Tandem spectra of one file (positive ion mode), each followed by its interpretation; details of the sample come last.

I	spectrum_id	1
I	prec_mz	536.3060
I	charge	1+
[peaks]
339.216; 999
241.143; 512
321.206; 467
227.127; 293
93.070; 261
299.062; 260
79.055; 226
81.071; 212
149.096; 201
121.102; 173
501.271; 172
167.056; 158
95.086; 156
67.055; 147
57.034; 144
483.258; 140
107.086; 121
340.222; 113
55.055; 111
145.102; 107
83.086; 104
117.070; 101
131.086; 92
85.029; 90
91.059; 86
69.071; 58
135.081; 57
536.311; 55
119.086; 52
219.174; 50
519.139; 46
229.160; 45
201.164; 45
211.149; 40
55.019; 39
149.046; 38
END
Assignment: Tentative composition C25H46NO11+. (p = 0.70). tR 381 s.
Peak formulas, by exact mass: 536.311: C25H46NO11+ precursor; 501.271: C25H41O10+ (loss of H2O + NH3); 483.258: C25H39O9+ (loss of 2 H2O + NH3); 339.216: C19H31O5+; 299.062: C9H15O11+; 241.143: C13H21O4+; 229.160: C16H21O+; 227.127: C12H19O4+; 219.174: C15H23O+; 211.149: C16H19+; 201.164: C15H21+; 167.056: C5H11O6+; 149.096: C10H13O+; 145.102: C11H13+; 135.081: C9H11O+; 131.086: C10H11+; 121.102: C9H13+; 119.086: C9H11+; 117.070: C9H9+; 107.086: C8H11+; 95.086: C7H11+; 93.070: C7H9+; 85.029: C4H5O2+; 83.086: C6H11+; 81.071: C6H9+; 79.055: C6H7+; 69.071: C5H9+; 67.055: C5H7+; 57.034: C3H5O+; 55.055: C4H7+

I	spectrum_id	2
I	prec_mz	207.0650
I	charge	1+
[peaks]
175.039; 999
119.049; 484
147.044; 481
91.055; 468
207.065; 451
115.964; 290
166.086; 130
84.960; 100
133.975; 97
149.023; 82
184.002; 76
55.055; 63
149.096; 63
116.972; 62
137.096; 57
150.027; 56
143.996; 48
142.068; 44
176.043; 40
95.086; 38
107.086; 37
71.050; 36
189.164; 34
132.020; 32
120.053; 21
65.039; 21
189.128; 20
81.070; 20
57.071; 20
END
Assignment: Likely Sinapic acid, COc1cc(C=CC(=O)O)cc(OC)c1O (C11H12O5, [M+H-H2O]+). (p = 0.78). tR 398 s.
Peak formulas, by exact mass: 207.065: C11H11O4+ precursor; 175.039: C10H7O3+ (loss of CH4O); 149.023: C8H5O3+ (loss of C3H6O); 147.044: C9H7O2+ coumaroyl acylium; 119.049: C8H7O+ (loss of C3H4O3); 91.055: C7H7+ benzyl/tropylium; 55.055: C4H7+
Ranked candidates for C11H12O5 [M+H-H2O]+: Sinapic acid, COc1cc(C=CC(=O)O)cc(OC)c1O 78%; other 22%

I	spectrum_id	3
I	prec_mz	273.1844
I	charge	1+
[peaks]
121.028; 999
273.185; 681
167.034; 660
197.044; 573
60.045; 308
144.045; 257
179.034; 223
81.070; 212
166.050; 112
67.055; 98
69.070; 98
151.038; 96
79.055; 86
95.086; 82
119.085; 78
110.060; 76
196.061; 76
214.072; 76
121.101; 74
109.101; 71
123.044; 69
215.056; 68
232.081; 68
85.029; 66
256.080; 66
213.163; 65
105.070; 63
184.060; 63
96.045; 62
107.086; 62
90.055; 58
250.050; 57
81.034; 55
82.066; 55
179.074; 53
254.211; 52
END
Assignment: Tentative composition C18H25O2+. Some main peaks are unassigned, so the spectrum may be mixed. tR 400 s.

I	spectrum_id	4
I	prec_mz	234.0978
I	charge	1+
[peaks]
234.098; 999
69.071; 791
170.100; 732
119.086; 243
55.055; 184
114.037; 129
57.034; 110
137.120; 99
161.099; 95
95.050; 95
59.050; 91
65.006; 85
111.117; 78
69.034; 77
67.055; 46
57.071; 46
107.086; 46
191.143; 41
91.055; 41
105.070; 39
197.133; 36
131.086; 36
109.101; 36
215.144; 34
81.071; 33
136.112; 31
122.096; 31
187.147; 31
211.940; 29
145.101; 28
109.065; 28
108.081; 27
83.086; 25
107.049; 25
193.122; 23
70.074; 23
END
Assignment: [M+H]+ of C10H19NOS2; probably 1-isothiocyanato-8-methanesulfinyloctane, C[S+]([O-])CCCCCCCCN=C=S or a near isomer. (p = 0.85). tR 402 s.
Peak formulas, by exact mass: 234.098: C10H20NOS2+ precursor; 170.100: C9H16NS+ (loss of CH4OS); 161.099: C8H17OS+ (loss of C2H3NS); 119.086: C9H11+; 114.037: C5H8NS+; 111.117: C8H15+; 109.101: C8H13+; 107.086: C8H11+; 105.070: C8H9+; 95.050: C6H7O+; 91.055: C7H7+; 81.071: C6H9+; 69.071: C5H9+; 69.034: C4H5O+; 67.055: C5H7+; 65.006: CH5OS+; 59.050: C3H7O+; 57.071: C4H9+; 57.034: C3H5O+; 55.055: C4H7+
Ranked candidates for C10H19NOS2 [M+H]+: 1-isothiocyanato-8-methanesulfinyloctane, C[S+]([O-])CCCCCCCCN=C=S 39%; other 61%

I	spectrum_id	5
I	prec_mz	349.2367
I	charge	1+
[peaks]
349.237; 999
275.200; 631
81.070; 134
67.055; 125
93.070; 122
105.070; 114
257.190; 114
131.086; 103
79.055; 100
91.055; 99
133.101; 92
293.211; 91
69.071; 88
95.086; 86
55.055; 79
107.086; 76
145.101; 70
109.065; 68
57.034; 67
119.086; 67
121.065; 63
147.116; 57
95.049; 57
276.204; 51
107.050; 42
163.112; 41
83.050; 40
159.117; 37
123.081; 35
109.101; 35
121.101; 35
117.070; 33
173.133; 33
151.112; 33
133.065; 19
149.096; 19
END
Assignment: Ion formula C21H33O4+; adduct and structure open. (p = 1.00). tR 408 s.
Peak formulas, by exact mass: 349.237: C21H33O4+ precursor; 293.211: C18H29O3+ (loss of C3H4O); 257.190: C18H25O+ (loss of C3H8O3); 173.133: C13H17+; 163.112: C11H15O+; 159.117: C12H15+; 151.112: C10H15O+; 147.116: C11H15+; 145.101: C11H13+; 133.101: C10H13+; 131.086: C10H11+; 123.081: C8H11O+; 121.101: C9H13+; 121.065: C8H9O+; 119.086: C9H11+; 117.070: C9H9+; 109.101: C8H13+; 109.065: C7H9O+; 107.086: C8H11+; 107.050: C7H7O+; 105.070: C8H9+; 95.086: C7H11+; 95.049: C6H7O+; 93.070: C7H9+; 91.055: C7H7+; 83.050: C5H7O+; 81.070: C6H9+; 79.055: C6H7+; 69.071: C5H9+; 67.055: C5H7+; 57.034: C3H5O+; 55.055: C4H7+
Ranked candidates for C21H34O5 [M+H-H2O]+: CCC=CCC1C(=O)C=CC1CCCCCCCC(=O)OCC(O)CO 21%; other 79%

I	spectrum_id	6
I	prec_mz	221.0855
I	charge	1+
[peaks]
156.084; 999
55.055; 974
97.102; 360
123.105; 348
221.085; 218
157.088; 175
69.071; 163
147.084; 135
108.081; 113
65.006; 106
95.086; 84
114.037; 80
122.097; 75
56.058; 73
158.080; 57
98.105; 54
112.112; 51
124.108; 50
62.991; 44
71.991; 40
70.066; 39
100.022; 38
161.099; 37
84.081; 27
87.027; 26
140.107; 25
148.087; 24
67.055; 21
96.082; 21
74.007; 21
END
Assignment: Likely 7-Methylsulfinylheptyl isothiocyanate, C[S+]([O-])CCCCCCCN=C=S (C9H17NOS2, [M+H]+). The selected precursor is its M+1 isotope peak. (p = 0.88). tR 418 s.

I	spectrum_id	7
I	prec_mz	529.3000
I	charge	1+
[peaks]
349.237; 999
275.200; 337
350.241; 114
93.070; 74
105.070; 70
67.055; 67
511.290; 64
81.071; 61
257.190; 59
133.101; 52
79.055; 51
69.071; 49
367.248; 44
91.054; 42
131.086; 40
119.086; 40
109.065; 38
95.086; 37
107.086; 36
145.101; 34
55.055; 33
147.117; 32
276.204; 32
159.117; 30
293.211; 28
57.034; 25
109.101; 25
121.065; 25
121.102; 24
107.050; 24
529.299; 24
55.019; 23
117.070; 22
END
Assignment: Likely formula C27H44O10 ([M+H]+, ion C27H45O10+). tR 439 s.

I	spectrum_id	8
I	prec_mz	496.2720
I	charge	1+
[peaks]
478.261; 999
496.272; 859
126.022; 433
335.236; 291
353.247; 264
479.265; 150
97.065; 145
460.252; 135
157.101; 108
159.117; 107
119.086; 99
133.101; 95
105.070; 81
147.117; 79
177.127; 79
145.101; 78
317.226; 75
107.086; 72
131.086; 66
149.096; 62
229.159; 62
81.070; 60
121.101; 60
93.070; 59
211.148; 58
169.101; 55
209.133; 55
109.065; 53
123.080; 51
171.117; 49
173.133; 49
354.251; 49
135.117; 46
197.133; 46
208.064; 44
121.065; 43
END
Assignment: Ion formula C26H42NO6S+; adduct and structure open. tR 463 s.

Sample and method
Run details: run type: pooled QC
Project: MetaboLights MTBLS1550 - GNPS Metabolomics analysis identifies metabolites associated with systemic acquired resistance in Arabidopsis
Tags: GNPS Metabolomics MetaboLights
MassIVE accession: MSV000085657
